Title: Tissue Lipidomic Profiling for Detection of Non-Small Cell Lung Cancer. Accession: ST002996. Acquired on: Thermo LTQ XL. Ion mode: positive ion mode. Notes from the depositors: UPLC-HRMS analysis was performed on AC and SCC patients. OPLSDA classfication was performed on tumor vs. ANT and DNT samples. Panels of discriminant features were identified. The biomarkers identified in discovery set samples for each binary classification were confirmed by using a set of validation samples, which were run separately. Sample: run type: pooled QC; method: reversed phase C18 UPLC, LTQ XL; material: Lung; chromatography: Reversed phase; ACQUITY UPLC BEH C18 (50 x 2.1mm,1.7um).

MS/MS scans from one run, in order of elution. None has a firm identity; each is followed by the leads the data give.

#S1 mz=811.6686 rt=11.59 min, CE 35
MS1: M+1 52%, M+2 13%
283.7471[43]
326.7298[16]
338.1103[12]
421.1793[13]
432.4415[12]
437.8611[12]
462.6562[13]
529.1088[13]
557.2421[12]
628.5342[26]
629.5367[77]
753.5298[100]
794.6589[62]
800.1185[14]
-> Tentative composition C47H92N2O6P+. A better scan would help confirm this. Much of the strong signal is not assigned to this ion.

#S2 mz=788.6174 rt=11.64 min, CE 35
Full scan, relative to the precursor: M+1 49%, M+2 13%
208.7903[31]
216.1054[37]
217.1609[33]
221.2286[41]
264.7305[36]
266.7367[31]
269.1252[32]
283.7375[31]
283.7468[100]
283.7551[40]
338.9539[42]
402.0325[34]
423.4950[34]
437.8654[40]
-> The ion is C44H87NO8P+. A better scan would help confirm this. Much of the strong signal is not assigned to this ion.

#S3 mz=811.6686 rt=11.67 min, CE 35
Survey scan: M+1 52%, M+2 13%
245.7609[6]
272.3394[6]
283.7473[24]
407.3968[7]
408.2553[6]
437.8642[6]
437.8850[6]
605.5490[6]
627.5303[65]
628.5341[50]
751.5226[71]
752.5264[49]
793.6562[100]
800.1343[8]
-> Tentative composition C47H92N2O6P+. A better scan would help confirm this.

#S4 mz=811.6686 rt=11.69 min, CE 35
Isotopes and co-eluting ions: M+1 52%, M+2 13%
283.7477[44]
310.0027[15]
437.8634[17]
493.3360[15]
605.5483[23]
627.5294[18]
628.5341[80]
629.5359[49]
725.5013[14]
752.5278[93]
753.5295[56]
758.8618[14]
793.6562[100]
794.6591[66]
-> Tentative composition C47H92N2O6P+. A better scan would help confirm this.

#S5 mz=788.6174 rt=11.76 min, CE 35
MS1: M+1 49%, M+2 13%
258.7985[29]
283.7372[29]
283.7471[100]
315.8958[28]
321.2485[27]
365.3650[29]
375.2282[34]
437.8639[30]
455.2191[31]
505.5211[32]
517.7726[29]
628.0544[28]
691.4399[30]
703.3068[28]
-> The ion is C44H87NO8P+. A better scan would help confirm this. Much of the strong signal is not assigned to this ion.

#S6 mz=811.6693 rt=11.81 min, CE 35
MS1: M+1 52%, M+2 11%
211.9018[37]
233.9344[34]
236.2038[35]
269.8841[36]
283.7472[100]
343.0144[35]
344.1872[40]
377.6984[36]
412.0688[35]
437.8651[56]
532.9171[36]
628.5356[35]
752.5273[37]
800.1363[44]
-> Tentative composition C47H92N2O6P+. A better scan would help confirm this. Much of the strong signal is not assigned to this ion.

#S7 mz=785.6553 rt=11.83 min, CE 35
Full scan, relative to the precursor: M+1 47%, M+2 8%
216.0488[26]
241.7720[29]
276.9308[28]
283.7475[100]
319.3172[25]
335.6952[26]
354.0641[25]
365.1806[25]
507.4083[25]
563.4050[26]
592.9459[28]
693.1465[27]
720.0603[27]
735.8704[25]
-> The ion is C45H90N2O6P+. A better scan would help confirm this. Much of the strong signal is not assigned to this ion.

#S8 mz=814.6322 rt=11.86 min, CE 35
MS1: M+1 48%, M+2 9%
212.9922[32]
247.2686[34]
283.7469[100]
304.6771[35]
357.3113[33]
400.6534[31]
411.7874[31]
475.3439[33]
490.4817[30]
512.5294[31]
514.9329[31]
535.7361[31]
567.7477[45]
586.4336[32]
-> The ion is C46H89NO8P+. A better scan would help confirm this. Much of the strong signal is not assigned to this ion.

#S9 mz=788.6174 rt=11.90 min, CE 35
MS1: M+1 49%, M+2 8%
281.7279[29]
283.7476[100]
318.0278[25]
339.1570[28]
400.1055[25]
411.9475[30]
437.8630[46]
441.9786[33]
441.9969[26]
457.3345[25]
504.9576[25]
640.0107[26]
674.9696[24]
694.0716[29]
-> The ion is C44H87NO8P+. A better scan would help confirm this. Much of the strong signal is not assigned to this ion.

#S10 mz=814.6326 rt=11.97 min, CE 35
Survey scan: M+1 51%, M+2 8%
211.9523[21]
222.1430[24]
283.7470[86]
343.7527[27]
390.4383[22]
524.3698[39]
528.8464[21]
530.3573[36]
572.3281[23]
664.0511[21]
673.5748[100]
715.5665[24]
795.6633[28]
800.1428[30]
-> The ion is C46H89NO8P+. A better scan would help confirm this. Much of the strong signal is not assigned to this ion.

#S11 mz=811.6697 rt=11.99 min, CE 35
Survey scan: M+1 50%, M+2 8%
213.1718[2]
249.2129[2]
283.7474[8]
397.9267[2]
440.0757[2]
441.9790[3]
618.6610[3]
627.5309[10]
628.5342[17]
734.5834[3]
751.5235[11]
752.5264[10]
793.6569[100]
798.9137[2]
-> Likely the lipid SM 42:3;O2 (C47H91N2O6P, [M+H]+). A better scan would help confirm this.
Assigned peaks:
793.6569: C47H90N2O5P+ loss of H2O

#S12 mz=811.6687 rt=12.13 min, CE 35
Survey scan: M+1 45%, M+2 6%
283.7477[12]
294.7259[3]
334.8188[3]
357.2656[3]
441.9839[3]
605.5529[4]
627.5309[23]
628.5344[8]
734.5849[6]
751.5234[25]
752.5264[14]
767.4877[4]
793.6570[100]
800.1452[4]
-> Likely the lipid SM 42:3;O2 (C47H91N2O6P, [M+H]+). A better scan would help confirm this.
Assigned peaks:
734.5849: C44H81NO5P+ loss of C3H11NO
793.6570: C47H90N2O5P+ loss of H2O

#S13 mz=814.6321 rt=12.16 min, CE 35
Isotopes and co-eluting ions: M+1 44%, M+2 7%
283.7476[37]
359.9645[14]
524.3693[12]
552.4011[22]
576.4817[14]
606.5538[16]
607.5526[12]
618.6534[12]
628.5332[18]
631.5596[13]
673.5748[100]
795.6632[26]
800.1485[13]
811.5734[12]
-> The ion is C46H89NO8P+. A better scan would help confirm this.

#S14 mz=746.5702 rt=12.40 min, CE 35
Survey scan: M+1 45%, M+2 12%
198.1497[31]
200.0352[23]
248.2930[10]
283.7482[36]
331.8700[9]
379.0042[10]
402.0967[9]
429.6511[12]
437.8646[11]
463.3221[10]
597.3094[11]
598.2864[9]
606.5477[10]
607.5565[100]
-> A weak lead: PE 36:1, C41H80NO8P, [M+H]+.

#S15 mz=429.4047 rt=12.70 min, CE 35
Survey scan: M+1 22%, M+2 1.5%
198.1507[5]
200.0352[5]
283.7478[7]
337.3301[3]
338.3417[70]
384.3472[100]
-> Precursor loses C2H7N to 384.3472, C3H9NO2 to 338.3417. Tentative formulas, best first: C25H53N2O3+ (score 0.62, explains 45%). Top candidate: [M+H]+ of C25H52N2O3. Assuming C25H53N2O3+: main product ions: 384.3472 C23H46NO3+, 338.3417 C22H44NO+.

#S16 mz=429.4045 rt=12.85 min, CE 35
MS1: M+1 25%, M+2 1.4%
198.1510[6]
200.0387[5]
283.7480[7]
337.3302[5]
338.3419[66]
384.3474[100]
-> Precursor loses C2H7N to 384.3474, C3H9NO2 to 338.3419. Tentative formulas, best first: C25H53N2O3+ (score 0.49, explains 41%).

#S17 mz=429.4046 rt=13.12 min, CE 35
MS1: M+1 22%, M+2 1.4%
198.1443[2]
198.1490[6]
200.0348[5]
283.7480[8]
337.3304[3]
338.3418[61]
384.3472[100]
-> Precursor loses C2H7N to 384.3472, C3H9NO2 to 338.3418. Tentative formulas, best first: C25H53N2O3+ (score 0.72, explains 50%). Top candidate: [M+H]+ of C25H52N2O3. Assuming C25H53N2O3+: peaks explained: 384.3472 C23H46NO3+, 338.3418 C22H44NO+, 198.1490 C11H20NO2+.

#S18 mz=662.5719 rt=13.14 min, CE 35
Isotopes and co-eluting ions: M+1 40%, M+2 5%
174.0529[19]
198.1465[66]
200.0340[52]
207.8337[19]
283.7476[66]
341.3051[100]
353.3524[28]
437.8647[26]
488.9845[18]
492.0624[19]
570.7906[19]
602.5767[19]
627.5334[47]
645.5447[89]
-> Tentative composition C41H76NO5+.

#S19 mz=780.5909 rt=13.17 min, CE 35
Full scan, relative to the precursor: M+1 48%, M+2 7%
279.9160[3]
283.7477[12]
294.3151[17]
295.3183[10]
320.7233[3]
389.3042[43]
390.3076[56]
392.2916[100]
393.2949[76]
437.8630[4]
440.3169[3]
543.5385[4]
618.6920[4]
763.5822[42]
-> The ion is C45H83NO7P+.

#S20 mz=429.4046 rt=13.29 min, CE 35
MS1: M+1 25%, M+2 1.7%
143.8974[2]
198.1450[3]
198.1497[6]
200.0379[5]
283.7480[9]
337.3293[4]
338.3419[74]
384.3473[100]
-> Precursor loses C2H7N to 384.3473, C3H9NO2 to 338.3419. Tentative formulas, best first: C25H53N2O3+ (score 0.43, explains 39%).

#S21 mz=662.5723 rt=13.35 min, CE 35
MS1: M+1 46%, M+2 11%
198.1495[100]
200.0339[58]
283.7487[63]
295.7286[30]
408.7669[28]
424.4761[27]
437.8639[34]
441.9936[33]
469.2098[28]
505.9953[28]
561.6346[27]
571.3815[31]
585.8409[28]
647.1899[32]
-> The ion is C41H76NO5+. A better scan would help confirm this. Much of the strong signal is not assigned to this ion.

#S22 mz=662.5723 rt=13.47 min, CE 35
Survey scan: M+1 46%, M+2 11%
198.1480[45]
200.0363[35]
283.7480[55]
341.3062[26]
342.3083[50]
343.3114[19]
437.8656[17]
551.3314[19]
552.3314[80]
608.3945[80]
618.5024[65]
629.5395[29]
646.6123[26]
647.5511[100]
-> Tentative composition C41H76NO5+. Much of the strong signal is not assigned to this ion.

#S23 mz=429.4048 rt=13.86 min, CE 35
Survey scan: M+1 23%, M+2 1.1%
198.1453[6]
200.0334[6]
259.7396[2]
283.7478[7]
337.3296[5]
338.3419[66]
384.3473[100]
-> Precursor loses C2H7N to 384.3473, C3H9NO2 to 338.3419. Tentative formulas, best first: C25H53N2O3+ (score 0.62, explains 45%). Top candidate: [M+H]+ of C25H52N2O3. Assuming C25H53N2O3+: assigned ions: 384.3473 C23H46NO3+, 338.3419 C22H44NO+.

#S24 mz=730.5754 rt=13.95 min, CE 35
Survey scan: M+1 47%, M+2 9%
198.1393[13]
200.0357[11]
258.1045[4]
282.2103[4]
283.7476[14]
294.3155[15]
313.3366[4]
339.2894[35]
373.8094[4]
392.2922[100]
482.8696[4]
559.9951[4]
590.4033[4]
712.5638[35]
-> The ion is C41H81NO7P+. Class: Glycerophospholipids. A better scan would help confirm this.
Assigned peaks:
198.1393: C15H18+•
294.3155: C20H40N+
339.2894: C21H39O3+
392.2922: C20H43NO4P+
712.5638: C41H79NO6P+ loss of H2O

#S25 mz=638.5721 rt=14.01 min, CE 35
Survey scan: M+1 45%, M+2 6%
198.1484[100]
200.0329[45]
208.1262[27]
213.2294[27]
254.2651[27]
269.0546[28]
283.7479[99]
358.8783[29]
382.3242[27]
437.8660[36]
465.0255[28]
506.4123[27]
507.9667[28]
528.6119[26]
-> Tentative composition C39H76NO5+. Much of the strong signal is not assigned to this ion.

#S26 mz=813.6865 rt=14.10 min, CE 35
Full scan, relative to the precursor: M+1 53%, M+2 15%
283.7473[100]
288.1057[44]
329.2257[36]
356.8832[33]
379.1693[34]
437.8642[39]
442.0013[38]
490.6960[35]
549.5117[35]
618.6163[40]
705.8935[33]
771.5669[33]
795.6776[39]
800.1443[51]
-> The ion is C47H94N2O6P+. A better scan would help confirm this. Much of the strong signal is not assigned to this ion.

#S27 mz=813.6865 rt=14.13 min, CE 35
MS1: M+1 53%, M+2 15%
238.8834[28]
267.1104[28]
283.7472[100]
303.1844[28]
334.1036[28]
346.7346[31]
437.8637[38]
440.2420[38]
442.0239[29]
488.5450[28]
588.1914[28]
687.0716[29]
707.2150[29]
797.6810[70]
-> The ion is C47H94N2O6P+. A better scan would help confirm this. Much of the strong signal is not assigned to this ion.

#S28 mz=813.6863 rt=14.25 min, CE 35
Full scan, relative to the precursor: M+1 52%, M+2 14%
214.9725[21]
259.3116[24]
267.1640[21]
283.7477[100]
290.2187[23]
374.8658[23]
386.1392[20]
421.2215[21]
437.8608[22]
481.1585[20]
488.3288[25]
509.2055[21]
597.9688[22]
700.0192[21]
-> The ion is C47H94N2O6P+. A better scan would help confirm this. Much of the strong signal is not assigned to this ion.

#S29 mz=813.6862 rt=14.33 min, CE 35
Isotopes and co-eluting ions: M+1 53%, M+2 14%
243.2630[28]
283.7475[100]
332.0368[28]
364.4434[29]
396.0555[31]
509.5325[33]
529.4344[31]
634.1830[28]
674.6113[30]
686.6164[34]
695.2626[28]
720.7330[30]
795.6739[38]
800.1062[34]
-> The ion is C47H94N2O6P+. A better scan would help confirm this.
